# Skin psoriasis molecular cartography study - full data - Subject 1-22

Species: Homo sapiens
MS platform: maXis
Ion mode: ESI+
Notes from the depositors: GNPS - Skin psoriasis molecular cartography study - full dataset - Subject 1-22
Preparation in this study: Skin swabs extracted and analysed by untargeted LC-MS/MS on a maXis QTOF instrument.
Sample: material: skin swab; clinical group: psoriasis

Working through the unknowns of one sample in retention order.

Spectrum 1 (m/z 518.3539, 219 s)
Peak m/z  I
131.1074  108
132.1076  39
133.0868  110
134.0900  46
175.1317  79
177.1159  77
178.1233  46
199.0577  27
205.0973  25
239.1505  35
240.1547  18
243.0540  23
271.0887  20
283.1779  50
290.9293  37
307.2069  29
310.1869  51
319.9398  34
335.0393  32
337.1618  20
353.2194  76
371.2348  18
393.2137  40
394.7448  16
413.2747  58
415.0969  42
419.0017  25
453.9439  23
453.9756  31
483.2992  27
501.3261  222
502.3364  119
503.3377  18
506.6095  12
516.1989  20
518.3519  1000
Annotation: Neutral losses: NH3 to 501.3261. Small ions: 133.0868 C6H13O3+, 131.1074 C7H15O2+.

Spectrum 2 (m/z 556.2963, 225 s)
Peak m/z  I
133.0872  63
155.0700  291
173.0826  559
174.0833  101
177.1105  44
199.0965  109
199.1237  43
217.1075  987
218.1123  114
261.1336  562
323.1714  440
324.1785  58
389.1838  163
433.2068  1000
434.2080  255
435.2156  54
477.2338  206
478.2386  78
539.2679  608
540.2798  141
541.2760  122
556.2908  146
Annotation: Neutral losses: NH3 to 539.2679. Peaks explained: 539.2679 C24H43O13+, 217.1075 C10H17O5+. Composition C24H46NO13+; not identified further. Class: Carboxylic acids and derivatives.

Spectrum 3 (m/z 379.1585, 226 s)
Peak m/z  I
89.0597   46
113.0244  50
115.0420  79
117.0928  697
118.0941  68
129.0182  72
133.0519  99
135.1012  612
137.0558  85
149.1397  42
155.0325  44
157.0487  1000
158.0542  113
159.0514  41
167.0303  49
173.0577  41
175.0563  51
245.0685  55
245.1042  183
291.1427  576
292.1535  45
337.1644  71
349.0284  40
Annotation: Small ions: 135.1012 C6H15O3+, 113.0244 C5H5O3+.

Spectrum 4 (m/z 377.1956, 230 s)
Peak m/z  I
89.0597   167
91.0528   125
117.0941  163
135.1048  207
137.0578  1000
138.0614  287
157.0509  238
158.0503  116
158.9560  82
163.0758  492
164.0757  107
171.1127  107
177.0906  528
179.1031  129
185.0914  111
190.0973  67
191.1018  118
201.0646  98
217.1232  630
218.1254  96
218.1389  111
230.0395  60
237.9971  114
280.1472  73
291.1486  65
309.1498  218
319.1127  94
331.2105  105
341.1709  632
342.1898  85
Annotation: Ion C21H29O6+, likely [M+H]+ of C21H28O6; structure open.

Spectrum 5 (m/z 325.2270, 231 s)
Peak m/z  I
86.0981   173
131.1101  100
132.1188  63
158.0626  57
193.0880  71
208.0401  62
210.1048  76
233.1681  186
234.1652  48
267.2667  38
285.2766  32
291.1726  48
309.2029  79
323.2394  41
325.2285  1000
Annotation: Composition C21H29N2O+; not identified further.

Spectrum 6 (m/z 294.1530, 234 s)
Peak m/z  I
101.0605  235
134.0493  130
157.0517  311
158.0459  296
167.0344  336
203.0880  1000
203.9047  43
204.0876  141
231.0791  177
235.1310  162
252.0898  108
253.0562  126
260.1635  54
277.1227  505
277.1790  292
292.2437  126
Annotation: Best ion formula, uncertain: C12H24NO7+. A better scan would help confirm this. Some main peaks are unassigned, so the spectrum may be mixed.

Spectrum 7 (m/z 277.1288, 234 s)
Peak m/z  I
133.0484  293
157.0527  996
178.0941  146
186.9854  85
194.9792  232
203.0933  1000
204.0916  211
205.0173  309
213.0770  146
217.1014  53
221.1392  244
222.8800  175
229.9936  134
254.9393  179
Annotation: Fragments: 221.1392 C10H21O5+, 213.0770 C10H13O5+, 133.0484 C5H9O4+. Composition C12H21O7+; not identified further. Some main peaks are unassigned, so the spectrum may be mixed.

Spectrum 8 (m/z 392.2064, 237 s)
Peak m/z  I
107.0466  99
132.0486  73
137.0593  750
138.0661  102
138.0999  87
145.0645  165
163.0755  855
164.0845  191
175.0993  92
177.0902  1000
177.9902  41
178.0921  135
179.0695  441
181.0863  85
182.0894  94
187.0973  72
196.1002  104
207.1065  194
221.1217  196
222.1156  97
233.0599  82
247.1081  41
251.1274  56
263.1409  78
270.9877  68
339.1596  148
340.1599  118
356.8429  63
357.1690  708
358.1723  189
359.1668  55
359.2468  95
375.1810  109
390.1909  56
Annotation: Neutral losses: NH3 to 375.1810, H2O + NH3 to 357.1690. Fragment formulas: 177.0902 C11H13O2+, 163.0755 C10H11O2+, 137.0593 C8H9O2+. Tentatively Hexahydrocurcumin, COc1cc(CCC(=O)CC(O)CCc2ccc(O)c(OC)c2)ccc1O (C21H26O6, [M+NH4]+).
Candidates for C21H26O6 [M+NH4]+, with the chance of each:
- Hexahydrocurcumin, COc1cc(CCC(=O)CC(O)CCc2ccc(O)c(OC)c2)ccc1O (0.58)
- COc1cc(CCC(=O)CC(O)CCc2ccc(O)c(CO)c2)ccc1O (0.06)
- COc1cc(CCC(=O)CC(O)CCCc2ccc(O)c(O)c2)ccc1O (in silico) (0.03)
- none of these (0.33)
